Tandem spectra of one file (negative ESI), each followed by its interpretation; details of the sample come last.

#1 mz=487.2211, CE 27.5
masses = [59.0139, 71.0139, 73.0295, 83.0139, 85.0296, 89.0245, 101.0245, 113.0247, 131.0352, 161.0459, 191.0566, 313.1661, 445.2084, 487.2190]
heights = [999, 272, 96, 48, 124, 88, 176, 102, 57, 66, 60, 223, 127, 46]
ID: By mass alone: 161.0459 C6H9O5-, 131.0352 C5H7O4-, 113.0247 C5H5O3-, 101.0245 C4H5O3-, 89.0245 C3H5O3-, 85.0296 C4H5O2-, 73.0295 C3H5O2-, 71.0139 C3H3O2-, 59.0139 C2H3O2-.

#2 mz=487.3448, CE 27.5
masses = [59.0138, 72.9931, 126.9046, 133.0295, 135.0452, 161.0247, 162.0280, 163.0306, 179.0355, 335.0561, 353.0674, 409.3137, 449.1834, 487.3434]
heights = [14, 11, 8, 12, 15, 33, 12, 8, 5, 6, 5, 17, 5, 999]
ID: By mass alone: 72.9931 C2HO3-, 59.0138 C2H3O2-.

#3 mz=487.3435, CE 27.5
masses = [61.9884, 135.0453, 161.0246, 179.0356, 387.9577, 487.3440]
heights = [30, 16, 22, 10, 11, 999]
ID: Ion formula probably C30H47O5-. Confidence 0.59.
Annotated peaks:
- 135.0453 = C8H7O2-
- 161.0246 = C9H5O3-
- 179.0356 = C9H7O4-
- 487.3440 = C30H47O5- (precursor)

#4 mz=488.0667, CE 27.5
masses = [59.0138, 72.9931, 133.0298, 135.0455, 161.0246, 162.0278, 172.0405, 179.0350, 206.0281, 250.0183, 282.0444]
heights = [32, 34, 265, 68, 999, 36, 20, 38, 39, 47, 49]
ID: Candidate ion formulas, none certain: C22H18NO10S- 0.10.

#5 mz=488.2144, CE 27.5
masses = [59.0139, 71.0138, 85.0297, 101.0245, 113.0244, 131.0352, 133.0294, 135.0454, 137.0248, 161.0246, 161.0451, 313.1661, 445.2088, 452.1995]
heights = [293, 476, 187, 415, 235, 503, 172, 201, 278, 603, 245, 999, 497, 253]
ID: Losses from the precursor: HNCO to 445.2088. Candidate ion formulas, none certain: C22H34NO11- 0.73. Assuming C22H34NO11-: peaks explained: 445.2088 C21H33O10-, 313.1661 C16H25O6-, 161.0451 C6H9O5-, 161.0246 C9H5O3-, 137.0248 C7H5O3-, 135.0454 C8H7O2-, 133.0294 C8H5O2-, 131.0352 C5H7O4-, 113.0244 C5H5O3-, 101.0245 C4H5O3-, 85.0297 C4H5O2-, 71.0138 C3H3O2-, 59.0139 C2H3O2-.

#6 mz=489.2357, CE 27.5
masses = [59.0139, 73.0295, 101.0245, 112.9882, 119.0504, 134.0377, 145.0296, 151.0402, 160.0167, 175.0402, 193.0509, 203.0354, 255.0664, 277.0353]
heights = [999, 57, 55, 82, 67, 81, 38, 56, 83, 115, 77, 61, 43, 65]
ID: By mass alone: 101.0245 C4H5O3-, 73.0295 C3H5O2-, 59.0139 C2H3O2-. Candidate ion formulas, none certain: C24H33N4O7- 0.27.

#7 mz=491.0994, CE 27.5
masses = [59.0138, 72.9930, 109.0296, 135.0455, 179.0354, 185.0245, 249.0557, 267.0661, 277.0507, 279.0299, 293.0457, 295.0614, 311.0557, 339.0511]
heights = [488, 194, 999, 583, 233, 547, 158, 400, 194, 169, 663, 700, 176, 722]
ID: Ion formula probably C26H19O10-. Confidence 0.84.
Annotated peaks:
- 59.0138 = C2H3O2-
- 72.9930 = C2HO3-
- 109.0296 = C6H5O2-
- 135.0455 = C8H7O2-
- 179.0354 = C9H7O4-
- 249.0557 = C16H9O3-
- 267.0661 = C16H11O4-
- 277.0507 = C17H9O4-
- 293.0457 = C17H9O5-
- 295.0614 = C17H11O5-
- 311.0557 = C17H11O6-
- 339.0511 = C18H11O7-
Candidates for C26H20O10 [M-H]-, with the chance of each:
- Salvianolic acid C, O=C(C=Cc1ccc(O)c2oc(-c3ccc(O)c(O)c3)cc12)OC(Cc1ccc(O)c(O)c1)C(=O)O (20%)
- isosalvianolic acid C, O=C(C=Cc1ccc(O)c2c1C=Cc1cc(O)c(O)cc1O2)OC(Cc1ccc(O)c(O)c1)C(=O)O (9%)
- Globoidnan A, O=C(OC(Cc1ccc(O)c(O)c1)C(=O)O)c1cc(-c2ccc(O)c(O)c2)c2cc(O)c(O)cc2c1 (7%)
- O=C(C=Cc1cc(O)c2c(c1)C=Cc1cc(O)c(O)cc1O2)OC(Cc1ccc(O)c(O)c1)C(=O)O (5%)
- something else (59%)

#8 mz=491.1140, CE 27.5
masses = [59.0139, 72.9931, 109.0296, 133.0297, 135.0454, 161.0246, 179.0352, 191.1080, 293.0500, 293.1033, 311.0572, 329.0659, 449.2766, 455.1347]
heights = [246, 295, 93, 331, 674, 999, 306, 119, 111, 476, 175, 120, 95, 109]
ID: By mass alone: 109.0296 C6H5O2-, 72.9931 C2HO3-, 59.0139 C2H3O2-.

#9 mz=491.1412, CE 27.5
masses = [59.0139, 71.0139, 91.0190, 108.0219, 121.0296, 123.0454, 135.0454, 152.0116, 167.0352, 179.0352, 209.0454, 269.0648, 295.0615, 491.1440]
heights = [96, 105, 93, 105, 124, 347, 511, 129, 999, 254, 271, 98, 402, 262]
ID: [M-H]- of C20H28O14; a weak lead is COc1cc(C(=O)OCC2OC(OC3OC(CO)C(O)C(O)C3O)C(O)C(O)C2O)ccc1O or something close to it. Class: Tannins. Confidence 0.52.
Annotated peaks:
- 59.0139 = C2H3O2-
- 71.0139 = C3H3O2-
- 108.0219 = C6H4O2-•
- 121.0296 = C7H5O2-
- 123.0454 = C7H7O2-
- 135.0454 = C8H7O2-
- 152.0116 = C7H4O4-•
- 167.0352 = C8H7O4-
- 179.0352 = C9H7O4-
- 209.0454 = C10H9O5-
- 295.0615 = C17H11O5-
- 491.1440 = C20H27O14- (precursor)
Candidates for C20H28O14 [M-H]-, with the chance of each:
- 6-O-Vanilloylsucrose, COc1cc(C(=O)OCC2OC(OC3(CO)OC(CO)C(O)C3O)C(O)C(O)C2O)ccc1O (30%)
- COc1cc(C(=O)OCC2OC(OC3OC(CO)C(O)C(O)C3O)C(O)C(O)C2O)ccc1O (10%)
- something else (60%)

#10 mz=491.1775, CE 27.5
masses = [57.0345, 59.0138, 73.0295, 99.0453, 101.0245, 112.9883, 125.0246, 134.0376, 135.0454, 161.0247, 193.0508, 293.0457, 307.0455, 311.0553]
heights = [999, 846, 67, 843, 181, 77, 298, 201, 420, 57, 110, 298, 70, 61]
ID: C21H31O13-; most likely C21H32O13 as [M-H]-. No structure assigned. Confidence 0.72.
Annotated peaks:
- 57.0345 = C3H5O-
- 59.0138 = C2H3O2-
- 73.0295 = C3H5O2-
- 99.0453 = C5H7O2-
- 101.0245 = C4H5O3-
- 112.9883 = C4HO4-
- 125.0246 = C6H5O3-
- 134.0376 = C8H6O2-•
- 135.0454 = C8H7O2-
- 161.0247 = C9H5O3-
- 193.0508 = C10H9O4-

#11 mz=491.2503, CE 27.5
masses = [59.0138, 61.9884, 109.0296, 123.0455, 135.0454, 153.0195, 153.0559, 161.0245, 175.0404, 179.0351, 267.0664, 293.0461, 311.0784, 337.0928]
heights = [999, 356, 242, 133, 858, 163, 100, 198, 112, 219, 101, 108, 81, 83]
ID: By mass alone: 153.0559 C8H9O3-, 123.0455 C7H7O2-, 109.0296 C6H5O2-, 59.0138 C2H3O2-.

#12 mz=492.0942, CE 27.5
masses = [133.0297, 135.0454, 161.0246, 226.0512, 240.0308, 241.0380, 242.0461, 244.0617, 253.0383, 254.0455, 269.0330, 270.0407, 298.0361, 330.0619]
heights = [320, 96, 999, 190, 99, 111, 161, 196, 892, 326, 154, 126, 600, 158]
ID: Candidate ion formulas, none certain: C25H18NO10- 0.65. Top candidate: [M-H]- of C25H19NO10. Assuming C25H18NO10-: main product ions: 330.0619 C16H12NO7-, 298.0361 C15H8NO6-, 270.0407 C14H8NO5-, 254.0455 C14H8NO4-, 244.0617 C13H10NO4-, 242.0461 C13H8NO4-, 226.0512 C13H8NO3-, 161.0246 C9H5O3-, 135.0454 C8H7O2-, 133.0297 C8H5O2-.

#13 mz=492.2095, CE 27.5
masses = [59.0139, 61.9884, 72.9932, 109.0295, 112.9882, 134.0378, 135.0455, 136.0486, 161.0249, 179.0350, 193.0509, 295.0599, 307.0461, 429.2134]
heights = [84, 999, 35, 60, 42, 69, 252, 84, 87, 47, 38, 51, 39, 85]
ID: Candidate ion formulas, none certain: C21H34NO12- 0.65. Assuming C21H34NO12-: main product ions: 179.0350 C9H7O4-, 161.0249 C9H5O3-, 135.0455 C8H7O2-, 112.9882 C4HO4-, 109.0295 C6H5O2-, 59.0139 C2H3O2-.

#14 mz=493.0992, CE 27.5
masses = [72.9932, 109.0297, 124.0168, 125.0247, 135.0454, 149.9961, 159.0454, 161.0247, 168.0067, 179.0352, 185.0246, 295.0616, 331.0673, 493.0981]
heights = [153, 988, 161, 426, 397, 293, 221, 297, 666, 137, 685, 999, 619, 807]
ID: Ion formula probably C22H21O13-. Confidence 0.79.
Annotated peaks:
- 72.9932 = C2HO3-
- 109.0297 = C6H5O2-
- 124.0168 = C6H4O3-•
- 125.0247 = C6H5O3-
- 135.0454 = C8H7O2-
- 159.0454 = C10H7O2-
- 161.0247 = C9H5O3-
- 168.0067 = C7H4O5-•
- 179.0352 = C9H7O4-
- 295.0616 = C17H11O5-
- 331.0673 = C13H15O10-
- 493.0981 = C22H21O13- (precursor)

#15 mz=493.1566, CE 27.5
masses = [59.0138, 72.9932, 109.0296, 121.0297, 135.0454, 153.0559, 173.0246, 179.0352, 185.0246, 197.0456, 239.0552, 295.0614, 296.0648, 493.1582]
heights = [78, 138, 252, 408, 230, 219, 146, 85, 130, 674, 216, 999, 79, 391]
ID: Ion formula probably C20H29O14-. Confidence 0.58.
Annotated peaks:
- 59.0138 = C2H3O2-
- 72.9932 = C2HO3-
- 109.0296 = C6H5O2-
- 121.0297 = C7H5O2-
- 135.0454 = C8H7O2-
- 153.0559 = C8H9O3-
- 179.0352 = C9H7O4-
- 197.0456 = C9H9O5-
- 493.1582 = C20H29O14- (precursor)

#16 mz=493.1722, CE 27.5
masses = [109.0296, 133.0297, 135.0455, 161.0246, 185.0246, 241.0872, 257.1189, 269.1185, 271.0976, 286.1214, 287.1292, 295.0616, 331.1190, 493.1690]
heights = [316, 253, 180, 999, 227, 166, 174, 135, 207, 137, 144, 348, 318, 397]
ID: Ion formula probably C24H29O11-. Confidence 0.66.
Annotated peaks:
- 109.0296 = C6H5O2-
- 133.0297 = C8H5O2-
- 135.0455 = C8H7O2-
- 161.0246 = C9H5O3-
- 241.0872 = C15H13O3-
- 257.1189 = C16H17O3-
- 269.1185 = C17H17O3-
- 271.0976 = C16H15O4-
- 286.1214 = C17H18O4-•
- 287.1292 = C17H19O4-
- 331.1190 = C18H19O6-
- 493.1690 = C24H29O11- (precursor)

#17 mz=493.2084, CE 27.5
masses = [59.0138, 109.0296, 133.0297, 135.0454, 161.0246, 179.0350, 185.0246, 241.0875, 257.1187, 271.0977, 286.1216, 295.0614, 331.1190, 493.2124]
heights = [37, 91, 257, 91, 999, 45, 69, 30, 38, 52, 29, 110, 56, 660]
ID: By mass alone: 109.0296 C6H5O2-. Candidate ion formulas, none certain: C26H29N4O6- 0.09.

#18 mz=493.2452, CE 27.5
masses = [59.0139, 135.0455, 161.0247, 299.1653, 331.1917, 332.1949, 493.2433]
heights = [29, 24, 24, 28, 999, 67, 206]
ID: Unknown.

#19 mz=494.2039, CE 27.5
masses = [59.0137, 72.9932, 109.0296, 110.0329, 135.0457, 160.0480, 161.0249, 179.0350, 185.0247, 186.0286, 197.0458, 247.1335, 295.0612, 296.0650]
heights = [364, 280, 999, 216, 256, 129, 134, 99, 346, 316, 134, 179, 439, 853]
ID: By mass alone: 109.0296 C6H5O2-, 72.9932 C2HO3-, 59.0137 C2H3O2-.

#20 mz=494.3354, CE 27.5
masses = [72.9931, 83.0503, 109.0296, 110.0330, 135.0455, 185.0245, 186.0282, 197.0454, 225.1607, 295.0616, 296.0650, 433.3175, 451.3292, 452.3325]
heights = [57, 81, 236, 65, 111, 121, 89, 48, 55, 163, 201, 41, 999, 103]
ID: Losses from the precursor: HNCO to 451.3292. By mass alone: 109.0296 C6H5O2-, 83.0503 C5H7O-, 72.9931 C2HO3-.

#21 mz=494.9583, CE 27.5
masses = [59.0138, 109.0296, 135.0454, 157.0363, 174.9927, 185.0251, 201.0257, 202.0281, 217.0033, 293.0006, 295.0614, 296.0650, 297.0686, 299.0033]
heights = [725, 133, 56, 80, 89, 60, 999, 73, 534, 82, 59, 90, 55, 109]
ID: By mass alone: 109.0296 C6H5O2-, 59.0138 C2H3O2-.

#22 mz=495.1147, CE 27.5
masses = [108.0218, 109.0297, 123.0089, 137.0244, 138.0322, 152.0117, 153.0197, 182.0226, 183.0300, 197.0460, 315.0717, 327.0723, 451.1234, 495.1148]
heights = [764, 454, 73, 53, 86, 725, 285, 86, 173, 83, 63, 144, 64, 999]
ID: [M-H]- of C22H24O13; a weak lead is COc1cc(C(=O)OCC2OC(Oc3ccc(O)c(C(=O)O)c3)C(O)C(O)C2O)cc(OC)c1O or something close to it. Class: Tannins. Confidence 0.62.
Annotated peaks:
- 108.0218 = C6H4O2-•
- 109.0297 = C6H5O2-
- 137.0244 = C7H5O3-
- 138.0322 = C7H6O3-•
- 152.0117 = C7H4O4-•
- 153.0197 = C7H5O4-
- 182.0226 = C8H6O5-•
- 183.0300 = C8H7O5-
- 197.0460 = C9H9O5-
- 315.0717 = C13H15O9-
- 327.0723 = C14H15O9-
- 495.1148 = C22H23O13- (precursor)
Candidates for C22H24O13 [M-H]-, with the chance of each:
- COc1cc(C(=O)OCC2OC(Oc3ccc(O)c(C(=O)O)c3)C(O)C(O)C2O)cc(OC)c1O (62%)
- something else (38%)

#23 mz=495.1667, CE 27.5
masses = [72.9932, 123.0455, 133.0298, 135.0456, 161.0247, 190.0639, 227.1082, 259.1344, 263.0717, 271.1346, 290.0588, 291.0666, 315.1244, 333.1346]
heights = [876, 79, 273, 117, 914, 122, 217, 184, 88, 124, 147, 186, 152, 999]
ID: Candidate ion formulas, none certain: C27H27O9- 0.76; C28H31O4S2- 0.14. Top candidate: [M-H]- of C27H28O9. Assuming C27H27O9-: fragment formulas: 333.1346 C18H21O6-, 315.1244 C18H19O5-, 291.0666 C18H11O4-, 271.1346 C17H19O3-, 263.0717 C17H11O3-, 259.1344 C16H19O3-, 227.1082 C15H15O2-, 161.0247 C9H5O3-, 135.0456 C8H7O2-, 133.0298 C8H5O2-, 123.0455 C7H7O2-, 72.9932 C2HO3-.

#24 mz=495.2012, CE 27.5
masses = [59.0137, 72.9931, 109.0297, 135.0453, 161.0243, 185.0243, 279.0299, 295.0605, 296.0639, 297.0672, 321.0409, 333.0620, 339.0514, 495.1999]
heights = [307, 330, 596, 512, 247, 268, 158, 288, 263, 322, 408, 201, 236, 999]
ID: By mass alone: 109.0297 C6H5O2-, 72.9931 C2HO3-, 59.0137 C2H3O2-.

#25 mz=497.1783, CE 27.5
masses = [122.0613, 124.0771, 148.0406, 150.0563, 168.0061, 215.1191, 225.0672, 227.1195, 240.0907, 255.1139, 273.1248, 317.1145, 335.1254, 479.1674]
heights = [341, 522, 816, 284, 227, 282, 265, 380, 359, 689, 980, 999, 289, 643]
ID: C22H29N2O11-; most likely C22H30N2O11 as [M-H]-. No structure assigned. Confidence 0.80.
Annotated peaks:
- 122.0613 = C7H8NO-
- 124.0771 = C7H10NO-
- 148.0406 = C8H6NO2-
- 150.0563 = C8H8NO2-
- 168.0061 = C7H4O5-•
- 215.1191 = C13H15N2O-
- 225.0672 = C13H9N2O2-
- 227.1195 = C14H15N2O-
- 240.0907 = C14H12N2O2-•
- 255.1139 = C15H15N2O2-
- 273.1248 = C15H17N2O3-
- 317.1145 = C16H17N2O5-
- 335.1254 = C16H19N2O6-
- 479.1674 = C22H27N2O10- (loss of H2O)

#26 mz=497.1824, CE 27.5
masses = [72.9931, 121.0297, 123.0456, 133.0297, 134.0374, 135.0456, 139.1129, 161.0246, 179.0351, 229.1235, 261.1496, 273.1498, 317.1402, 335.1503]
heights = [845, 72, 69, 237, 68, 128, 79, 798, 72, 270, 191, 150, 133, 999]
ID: Candidate ion formulas, none certain: C27H29O9- 0.75; C28H33O4S2- 0.16. Top candidate: [M-H]- of C27H30O9. Assuming C27H29O9-: assigned ions: 335.1503 C18H23O6-, 317.1402 C18H21O5-, 273.1498 C17H21O3-, 261.1496 C16H21O3-, 229.1235 C15H17O2-, 179.0351 C9H7O4-, 161.0246 C9H5O3-, 139.1129 C9H15O-, 135.0456 C8H7O2-, 133.0297 C8H5O2-, 123.0456 C7H7O2-, 121.0297 C7H5O2-, 72.9931 C2HO3-.

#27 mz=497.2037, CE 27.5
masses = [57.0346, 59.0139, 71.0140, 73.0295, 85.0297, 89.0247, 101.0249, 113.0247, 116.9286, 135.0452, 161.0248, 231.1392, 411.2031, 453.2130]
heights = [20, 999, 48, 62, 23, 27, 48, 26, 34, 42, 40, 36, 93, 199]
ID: Candidate ion formulas, none certain: C24H33O11- 0.67. Top candidate: [M-H]- of C24H34O11. Assuming C24H33O11-: fragments: 453.2130 C23H33O9-, 411.2031 C21H31O8-, 161.0248 C9H5O3-, 135.0452 C8H7O2-, 101.0249 C4H5O3-, 73.0295 C3H5O2-, 71.0140 C3H3O2-, 59.0139 C2H3O2-.

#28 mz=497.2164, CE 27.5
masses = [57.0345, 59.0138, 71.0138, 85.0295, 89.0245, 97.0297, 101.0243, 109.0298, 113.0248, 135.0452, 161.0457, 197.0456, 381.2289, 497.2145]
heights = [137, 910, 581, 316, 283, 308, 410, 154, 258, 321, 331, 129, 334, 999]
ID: By mass alone: 161.0457 C6H9O5-, 113.0248 C5H5O3-, 109.0298 C6H5O2-, 101.0243 C4H5O3-, 97.0297 C5H5O2-, 89.0245 C3H5O3-, 85.0295 C4H5O2-, 71.0138 C3H3O2-, 59.0138 C2H3O2-, 57.0345 C3H5O-.

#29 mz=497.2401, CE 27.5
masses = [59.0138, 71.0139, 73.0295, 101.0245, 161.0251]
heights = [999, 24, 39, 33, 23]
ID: By mass alone: 59.0138 C2H3O2-. Candidate ion formulas, none certain: C25H37O10- 0.53; C26H33N4O6- 0.27. Top candidate: [M-H]- of C25H38O10.
